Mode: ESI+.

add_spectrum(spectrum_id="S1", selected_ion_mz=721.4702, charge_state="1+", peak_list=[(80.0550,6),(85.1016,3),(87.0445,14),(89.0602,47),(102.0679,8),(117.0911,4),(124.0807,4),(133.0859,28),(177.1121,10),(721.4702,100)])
Low-mass fragments fit 133.0859 C6H13O3+, 117.0911 C6H13O2+, 89.0602 C4H9O2+, 87.0445 C4H7O2+, 85.1016 C6H13+. Possible markers: 133.0859 (polyethylene glycol unit), 89.0602 (polyethylene glycol unit). No confident formula. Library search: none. Retention time: 5.5 min.

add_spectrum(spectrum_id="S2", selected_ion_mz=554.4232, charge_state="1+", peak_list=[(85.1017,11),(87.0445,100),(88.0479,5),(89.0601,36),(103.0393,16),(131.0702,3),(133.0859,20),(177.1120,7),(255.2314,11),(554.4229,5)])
Likely formula C28H56O9 ([M+NH4]+, ion C28H60NO9+). Confidence 0.81. Retention time: 5.7 min.
Possible structures for C28H56O9 [M+NH4]+ (probability): CCCCCCCCCCCCOCCOCCOCCOCCOCCOCCOCCOC(C)=O 0.38; none of these 0.62
Fragment ions: 554.4229 = C28H60NO9+ (precursor); 255.2314 = C16H31O2+; 177.1120 = C8H17O4+; 133.0859 = C6H13O3+; 103.0393 = C4H7O3+; 89.0601 = C4H9O2+; 87.0445 = C4H7O2+; 85.1017 = C6H13+

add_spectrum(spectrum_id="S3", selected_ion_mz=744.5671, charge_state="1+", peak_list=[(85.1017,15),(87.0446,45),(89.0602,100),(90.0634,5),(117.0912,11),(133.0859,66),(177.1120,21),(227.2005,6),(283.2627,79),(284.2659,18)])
Low-mass fragments fit 133.0859 C6H13O3+, 117.0912 C6H13O2+, 89.0602 C4H9O2+, 87.0446 C4H7O2+, 85.1017 C6H13+. Possible markers: 133.0859 (polyethylene glycol unit), 89.0602 (polyethylene glycol unit). No confident formula. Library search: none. Retention time: 5.8 min.

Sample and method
Source: Homo sapiens
Mass spectrometer: Q Exactive
Preparation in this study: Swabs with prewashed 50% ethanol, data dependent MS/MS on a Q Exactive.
Material: skin or object surface swab
Extract: 50% ethanol swab
Title: MS Group 4 Person 4.1 through 4.4
